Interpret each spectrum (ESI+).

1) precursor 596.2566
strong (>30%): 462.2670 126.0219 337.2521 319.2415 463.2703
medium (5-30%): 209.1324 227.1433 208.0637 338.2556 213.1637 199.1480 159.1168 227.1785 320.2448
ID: Assigned ions: 462.2670 C22H40NO9+, 337.2521 C24H33O+, 319.2415 C24H31+, 227.1433 C16H19O+, 209.1324 C16H17+, 126.0219 C2H8NO3S+. [M+H]+ of C26H45NO10S2; a weak lead is 3-Sulfocholyltaurine, CC(CCC(=O)NCCS(=O)(=O)O)C1CCC2C3C(O)CC4CC(OS(=O)(=O)O)CCC4(C)C3CC(O)C12C or something close to it. Class: Steroids and steroid derivatives. RT = 3.1 min.
Chance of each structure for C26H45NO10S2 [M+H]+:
- 3-Sulfocholyltaurine, CC(CCC(=O)NCCS(=O)(=O)O)C1CCC2C3C(O)CC4CC(OS(=O)(=O)O)CCC4(C)C3CC(O)C12C 0.40
- CC(CCC(=O)NCCS(=O)(=O)O)C1CCC2C3C(OS(=O)(=O)O)CC4CC(O)CCC4(C)C3CC(O)C12C 0.13
- CC(CCC(=O)NCCS(=O)(=O)O)C1CCC2C3C(OS(=O)(=O)O)C(O)C4CC(O)CCC4(C)C3CCC12C 0.06
- other 0.41

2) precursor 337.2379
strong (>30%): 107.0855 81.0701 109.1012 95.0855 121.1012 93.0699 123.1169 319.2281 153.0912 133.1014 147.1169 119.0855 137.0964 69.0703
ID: Mass differences fit H2O to 319.2281. By mass alone: 109.1012 C8H13+, 107.0855 C8H11+, 81.0701 C6H9+. RT = 3.1 min

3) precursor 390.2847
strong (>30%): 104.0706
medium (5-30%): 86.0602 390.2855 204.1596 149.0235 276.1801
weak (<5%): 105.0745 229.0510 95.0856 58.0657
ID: Ion formula probably C20H40NO6+. This spectrum alone may not be enough to confirm it. RT = 3.3 min

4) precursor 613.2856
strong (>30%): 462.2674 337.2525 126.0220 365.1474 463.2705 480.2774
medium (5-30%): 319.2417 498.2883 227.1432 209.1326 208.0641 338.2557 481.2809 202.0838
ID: [M+NH4]+ of C26H45NO10S2; a weak lead is 3-Sulfocholyltaurine, CC(CCC(=O)NCCS(=O)(=O)O)C1CCC2C3C(O)CC4CC(OS(=O)(=O)O)CCC4(C)C3CC(O)C12C or something close to it. Class: Steroids and steroid derivatives. This scan alone may not settle the call. RT = 3.3 min.
Chance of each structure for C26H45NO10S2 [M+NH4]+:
- 3-Sulfocholyltaurine, CC(CCC(=O)NCCS(=O)(=O)O)C1CCC2C3C(O)CC4CC(OS(=O)(=O)O)CCC4(C)C3CC(O)C12C 0.22
- CC(CCC(=O)NCCS(=O)(=O)O)C1CCC2C3C(OS(=O)(=O)O)CC4CC(O)CCC4(C)C3CC(O)C12C 0.11
- other 0.67

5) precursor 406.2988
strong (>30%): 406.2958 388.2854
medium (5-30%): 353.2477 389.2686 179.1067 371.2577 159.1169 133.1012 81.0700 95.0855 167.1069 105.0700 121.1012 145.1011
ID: By mass alone: 159.1169 C12H15+, 95.0855 C7H11+, 81.0700 C6H9+. RT = 3.3 min

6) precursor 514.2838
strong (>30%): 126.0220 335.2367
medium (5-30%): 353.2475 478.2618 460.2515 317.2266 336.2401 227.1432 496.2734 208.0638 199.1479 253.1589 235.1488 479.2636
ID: Mass differences fit H2O to 496.2734, 2 H2O to 478.2618, 3 H2O to 460.2515. Peaks explained: 478.2618 C26H40NO5S+, 353.2475 C24H33O2+, 335.2367 C24H31O+, 126.0220 C2H8NO3S+. [M+H]+ of C26H43NO7S; best candidate, uncertain: 7-oxo-taurodeoxycholate, CC(CCC(=O)NCCS(=O)(=O)O)C1CCC2C3C(=O)CC4CC(O)CCC4(C)C3CC(O)C12C. RT = 3.3 min.
Chance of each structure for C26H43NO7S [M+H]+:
- 7-oxo-taurodeoxycholate, CC(CCC(=O)NCCS(=O)(=O)O)C1CCC2C3C(=O)CC4CC(O)CCC4(C)C3CC(O)C12C 0.53
- other 0.47

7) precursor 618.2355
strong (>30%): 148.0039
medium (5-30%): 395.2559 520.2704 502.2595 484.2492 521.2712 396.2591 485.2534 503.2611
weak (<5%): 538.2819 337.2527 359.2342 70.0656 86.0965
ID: Peaks explained: 538.2819 C26H45NNaO7S+, 520.2704 C26H43NNaO6S+, 70.0656 C4H8N+. [M+Na]+ of C26H45NO10S2; a weak lead is 3-Sulfocholyltaurine, CC(CCC(=O)NCCS(=O)(=O)O)C1CCC2C3C(O)CC4CC(OS(=O)(=O)O)CCC4(C)C3CC(O)C12C or something close to it. Class: Steroids and steroid derivatives. RT = 3.3 min.
Chance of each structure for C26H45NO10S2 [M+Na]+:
- 3-Sulfocholyltaurine, CC(CCC(=O)NCCS(=O)(=O)O)C1CCC2C3C(O)CC4CC(OS(=O)(=O)O)CCC4(C)C3CC(O)C12C 0.14
- CC(CCC(=O)NCCS(=O)(=O)O)C1CCC2C3C(OS(=O)(=O)O)CC4CC(O)CCC4(C)C3CC(O)C12C 0.09
- CC(CCC(=O)NCCS(=O)(=O)O)C1CCC2C3C(OS(=O)(=O)O)C(O)C4CC(O)CCC4(C)C3CCC12C 0.07
- other 0.70

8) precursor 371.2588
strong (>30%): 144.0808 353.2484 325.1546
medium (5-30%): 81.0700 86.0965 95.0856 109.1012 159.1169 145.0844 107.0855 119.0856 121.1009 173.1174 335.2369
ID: Mass differences fit H2O to 353.2484, 2 H2O to 335.2369. By mass alone: 144.0808 C10H10N+, 86.0965 C5H12N+, 81.0700 C6H9+. Often a marker: 86.0965 (leucine or isoleucine immonium); isomers are possible. RT = 3.3 min

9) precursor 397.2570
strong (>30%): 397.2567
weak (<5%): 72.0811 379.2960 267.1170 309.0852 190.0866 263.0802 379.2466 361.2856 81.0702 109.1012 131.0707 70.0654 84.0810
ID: Mass differences fit H2O to 379.2466. By mass alone: 109.1012 C8H13+, 81.0702 C6H9+, 72.0811 C4H10N+. RT = 3.3 min

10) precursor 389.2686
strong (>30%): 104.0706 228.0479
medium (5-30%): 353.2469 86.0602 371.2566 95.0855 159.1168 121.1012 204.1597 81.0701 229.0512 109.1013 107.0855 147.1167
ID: Mass differences fit H2O to 371.2566, 2 H2O to 353.2469. Main product ions: 371.2566 C24H35O3+, 353.2469 C24H33O2+, 159.1168 C12H15+, 109.1013 C8H13+, 95.0855 C7H11+, 81.0701 C6H9+. Ion formula probably C24H37O4+. Some main peaks are unassigned, so the spectrum may be mixed. RT = 3.3 min

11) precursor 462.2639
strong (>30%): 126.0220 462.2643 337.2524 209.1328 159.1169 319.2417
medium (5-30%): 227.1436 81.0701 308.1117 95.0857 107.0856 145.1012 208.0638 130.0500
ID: Main product ions: 337.2524 C24H33O+, 209.1328 C16H17+, 159.1169 C12H15+, 126.0220 C2H8NO3S+. Ion formula probably C26H40NO4S+. RT = 3.3 min

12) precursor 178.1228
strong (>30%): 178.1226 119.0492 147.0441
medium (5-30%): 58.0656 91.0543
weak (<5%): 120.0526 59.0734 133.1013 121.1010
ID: Mass differences fit C3H9N to 119.0492. Assigned ions: 119.0492 C8H7O+, 91.0543 C7H7+, 58.0656 C3H8N+. C11H16NO+; most likely C11H16NO as [M]+. No structure assigned. RT = 3.3 min.
Chance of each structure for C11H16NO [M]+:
- (2-formylphenyl)methyl-trimethylazanium, C[N+](C)(C)Cc1ccccc1C=O 0.31
- trimethyl(phenacyl)azanium, C[N+](C)(C)CC(=O)c1ccccc1 0.18
- (3-formylphenyl)methyl-trimethylazanium, C[N+](C)(C)Cc1cccc(C=O)c1 0.11
- other 0.40

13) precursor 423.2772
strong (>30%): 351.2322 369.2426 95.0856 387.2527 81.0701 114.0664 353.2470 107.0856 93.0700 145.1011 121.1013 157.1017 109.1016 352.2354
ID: By mass alone: 107.0856 C8H11+, 95.0856 C7H11+, 81.0701 C6H9+. Formula candidates: C25H35N4O2+ (91% of fragment height). RT = 3.4 min

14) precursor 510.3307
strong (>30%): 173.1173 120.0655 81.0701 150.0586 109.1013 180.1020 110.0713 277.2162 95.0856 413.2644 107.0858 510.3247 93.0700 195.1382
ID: Ion formula probably C24H48NO10+. This scan alone may not settle the call. RT = 3.4 min

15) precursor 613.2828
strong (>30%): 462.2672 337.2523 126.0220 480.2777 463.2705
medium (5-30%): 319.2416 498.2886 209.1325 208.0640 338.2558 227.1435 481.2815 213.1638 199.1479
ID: Fragment formulas: 480.2777 C22H42NO10+, 462.2672 C22H40NO9+, 126.0220 C2H8NO3S+. [M+NH4]+ of C26H45NO10S2; a weak lead is 3-Sulfocholyltaurine, CC(CCC(=O)NCCS(=O)(=O)O)C1CCC2C3C(O)CC4CC(OS(=O)(=O)O)CCC4(C)C3CC(O)C12C or something close to it. Class: Steroids and steroid derivatives. RT = 3.4 min.
Chance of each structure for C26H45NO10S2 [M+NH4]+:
- 3-Sulfocholyltaurine, CC(CCC(=O)NCCS(=O)(=O)O)C1CCC2C3C(O)CC4CC(OS(=O)(=O)O)CCC4(C)C3CC(O)C12C 0.28
- CC(CCC(=O)NCCS(=O)(=O)O)C1CCC2C3C(OS(=O)(=O)O)CC4CC(O)CCC4(C)C3CC(O)C12C 0.14
- CC(CCC(=O)NCCS(=O)(=O)O)C1CCC2C3C(O)CC4CC(O)CCC4(C)C3CC(OS(=O)(=O)O)C12C (in silico) 0.03
- other 0.55

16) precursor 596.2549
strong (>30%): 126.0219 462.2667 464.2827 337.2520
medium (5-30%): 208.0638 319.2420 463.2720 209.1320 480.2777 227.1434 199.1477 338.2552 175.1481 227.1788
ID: Peaks explained: 464.2827 C22H42NO9+, 337.2520 C24H33O+, 126.0219 C2H8NO3S+. [M+H]+ of C26H45NO10S2; a weak lead is 3-Sulfocholyltaurine, CC(CCC(=O)NCCS(=O)(=O)O)C1CCC2C3C(O)CC4CC(OS(=O)(=O)O)CCC4(C)C3CC(O)C12C or something close to it. Class: Steroids and steroid derivatives. RT = 3.5 min.
Chance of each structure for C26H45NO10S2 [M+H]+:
- 3-Sulfocholyltaurine, CC(CCC(=O)NCCS(=O)(=O)O)C1CCC2C3C(O)CC4CC(OS(=O)(=O)O)CCC4(C)C3CC(O)C12C 0.17
- CC(CCC(=O)NCCS(=O)(=O)O)C1CCC2C3C(OS(=O)(=O)O)CC4CC(O)CCC4(C)C3CC(O)C12C 0.09
- CC(CCC(=O)NCCS(=O)(=O)O)C1CCC2C3C(OS(=O)(=O)O)C(O)C4CC(O)CCC4(C)C3CCC12C 0.05
- other 0.69

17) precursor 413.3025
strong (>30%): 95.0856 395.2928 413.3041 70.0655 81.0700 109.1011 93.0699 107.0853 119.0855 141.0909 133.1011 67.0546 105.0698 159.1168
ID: Mass differences fit H2O to 395.2928. By mass alone: 95.0856 C7H11+, 81.0700 C6H9+, 70.0655 C4H8N+. Often a marker: 70.0655 (proline immonium); isomers are possible. Formula candidates: C22H41N2O5+ (100% of fragment height). RT = 3.6 min

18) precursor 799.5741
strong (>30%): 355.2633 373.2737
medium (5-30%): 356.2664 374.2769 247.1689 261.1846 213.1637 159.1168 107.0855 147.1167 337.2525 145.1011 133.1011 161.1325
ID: Ion formula probably C48H79O9+. Another ion of the same compound would help confirm this. RT = 3.8 min

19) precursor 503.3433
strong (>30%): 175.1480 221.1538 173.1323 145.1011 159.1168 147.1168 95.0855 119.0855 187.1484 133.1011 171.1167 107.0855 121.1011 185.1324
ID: By mass alone: 173.1323 C13H17+, 159.1168 C12H15+, 145.1011 C11H13+. RT = 3.8 min

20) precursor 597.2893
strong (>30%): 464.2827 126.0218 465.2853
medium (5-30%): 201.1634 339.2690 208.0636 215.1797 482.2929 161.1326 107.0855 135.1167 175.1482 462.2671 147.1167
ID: Fragment formulas: 464.2827 C22H42NO9+, 126.0218 C2H8NO3S+. Likely Taurochenodeoxycholic acid 3-sulfate, CC(CCC(=O)NCCS(=O)(=O)O)C1CCC2C3C(O)CC4CC(OS(=O)(=O)O)CCC4(C)C3CCC12C or a close isomer (C26H45NO9S2, [M+NH4]+). Class: Steroids and steroid derivatives. RT = 3.8 min.
Chance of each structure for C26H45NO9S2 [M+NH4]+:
- Taurochenodeoxycholic acid 3-sulfate, CC(CCC(=O)NCCS(=O)(=O)O)C1CCC2C3C(O)CC4CC(OS(=O)(=O)O)CCC4(C)C3CCC12C 0.38
- Taurochenodeoxycholic acid 7-sulfate, CC(CCC(=O)NCCS(=O)(=O)O)C1CCC2C3C(OS(=O)(=O)O)CC4CC(O)CCC4(C)C3CCC12C 0.12
- taurodeoxycholic acid 3-sulfate, CC(CCC(=O)NCCS(=O)(=O)O)C1CCC2C3CCC4CC(OS(=O)(=O)O)CCC4(C)C3CC(O)C12C 0.09
- other 0.41

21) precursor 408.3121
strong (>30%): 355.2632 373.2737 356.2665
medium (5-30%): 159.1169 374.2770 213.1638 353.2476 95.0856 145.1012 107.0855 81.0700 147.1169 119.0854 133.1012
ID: Mass differences fit H2O + NH3 to 373.2737. Assigned ions: 373.2737 C24H37O3+, 355.2632 C24H35O2+. [M+NH4]+ of C24H38O4; a weak lead is 7alpha-hydroxy-3-oxo-5beta-cholan-24-oate, CC(CCC(=O)O)C1CCC2C3C(O)CC4CC(=O)CCC4(C)C3CCC12C or something close to it. Class: Steroids and steroid derivatives. RT = 3.8 min.
Chance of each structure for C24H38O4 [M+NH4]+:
- Apocholic acid, CC(CCC(=O)O)C1CCC2=C3CCC4CC(O)CCC4(C)C3CC(O)C21C 0.30
- 7alpha-hydroxy-3-oxo-5beta-cholan-24-oate, CC(CCC(=O)O)C1CCC2C3C(O)CC4CC(=O)CCC4(C)C3CCC12C 0.12
- other 0.58

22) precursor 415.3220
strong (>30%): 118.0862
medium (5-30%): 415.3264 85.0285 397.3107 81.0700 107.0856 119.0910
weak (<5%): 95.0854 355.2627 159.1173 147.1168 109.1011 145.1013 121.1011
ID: Composition C27H43O3+; not identified further. Some main peaks are unassigned, so the spectrum may be mixed. RT = 4.1 min

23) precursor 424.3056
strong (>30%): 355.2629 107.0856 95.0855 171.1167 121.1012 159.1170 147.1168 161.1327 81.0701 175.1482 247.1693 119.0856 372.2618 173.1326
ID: Composition C24H42NO5+; not identified further. RT = 4.1 min.
Chance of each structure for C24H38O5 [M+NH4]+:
- 3-Dehydrocholic acid, CC(CCC(=O)O)C1CCC2C3C(O)CC4CC(=O)CCC4(C)C3CC(O)C12C 0.46
- CC(CCC(=O)O)C1CCC2C3CCC4CC(O)CCC4(C)C3CC(=O)OC12C 0.08
- CC(CCC(=O)O)C1CCC2C3CCC4CC(O)CC(=O)C4(C)C3CC(O)C12C 0.04
- other 0.42

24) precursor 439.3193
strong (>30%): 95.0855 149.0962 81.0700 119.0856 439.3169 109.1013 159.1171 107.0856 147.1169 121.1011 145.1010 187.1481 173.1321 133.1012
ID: By mass alone: 119.0856 C9H11+, 95.0855 C7H11+, 81.0700 C6H9+. RT = 4.2 min

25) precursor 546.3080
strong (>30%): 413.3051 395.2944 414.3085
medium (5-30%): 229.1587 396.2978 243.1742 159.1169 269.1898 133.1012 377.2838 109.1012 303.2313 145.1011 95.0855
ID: Main product ions: 303.2313 C20H31O2+, 269.1898 C19H25O+, 243.1742 C17H23O+, 229.1587 C16H21O+, 159.1169 C12H15+, 109.1012 C8H13+. Ion formula probably C27H48NO8S+. RT = 4.2 min

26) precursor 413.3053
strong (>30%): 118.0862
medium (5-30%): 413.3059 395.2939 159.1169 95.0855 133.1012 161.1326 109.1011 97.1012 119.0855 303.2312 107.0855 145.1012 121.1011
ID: Mass differences fit H2O to 395.2939. Main product ions: 395.2939 C27H39O2+, 159.1169 C12H15+. Composition C27H41O3+; not identified further. Class: Steroids and steroid derivatives. RT = 4.2 min.
Chance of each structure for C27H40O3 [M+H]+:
- Calcipotriol, C=C1C(=CC=C2CCCC3(C)C2CCC3C(C)C=CC(O)C2CC2)CC(O)CC1O 0.10
- other 0.90

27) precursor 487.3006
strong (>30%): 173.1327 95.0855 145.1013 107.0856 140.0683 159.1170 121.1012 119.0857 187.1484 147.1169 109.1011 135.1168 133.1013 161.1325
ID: By mass alone: 173.1327 C13H17+, 145.1013 C11H13+, 95.0855 C7H11+. Formula candidates: C24H43N2O8+ (95% of fragment height); C36H39O+ (95% of fragment height). RT = 4.4 min

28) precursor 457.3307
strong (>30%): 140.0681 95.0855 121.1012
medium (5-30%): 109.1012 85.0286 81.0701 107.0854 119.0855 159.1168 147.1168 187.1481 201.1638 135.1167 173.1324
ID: Fragments: 119.0855 C9H11+, 109.1012 C8H13+, 107.0854 C8H11+, 95.0855 C7H11+, 85.0286 C4H5O2+, 81.0701 C6H9+. Composition C29H45O4+; not identified further. RT = 4.5 min

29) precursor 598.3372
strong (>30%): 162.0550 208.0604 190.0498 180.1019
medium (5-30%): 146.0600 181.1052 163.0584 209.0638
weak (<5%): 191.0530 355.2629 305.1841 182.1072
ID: Formula candidates: C31H52NO8S+ (95% of fragment height). RT = 4.6 min

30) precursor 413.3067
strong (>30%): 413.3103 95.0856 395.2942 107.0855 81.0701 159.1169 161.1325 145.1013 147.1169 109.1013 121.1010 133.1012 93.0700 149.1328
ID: Formula candidates: C27H41O3+ (96% of fragment height). Under C27H41O3+: assigned ions: 395.2942 C27H39O2+, 161.1325 C12H17+, 159.1169 C12H15+, 107.0855 C8H11+, 95.0856 C7H11+, 81.0701 C6H9+. RT = 4.6 min

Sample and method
Source: Mus musculus
Instrument: Q Exactive
Preparation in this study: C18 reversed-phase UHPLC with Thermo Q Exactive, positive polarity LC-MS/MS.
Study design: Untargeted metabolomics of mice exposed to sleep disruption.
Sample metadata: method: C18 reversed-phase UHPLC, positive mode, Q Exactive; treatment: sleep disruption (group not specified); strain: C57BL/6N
Study: ONR MouseStudy
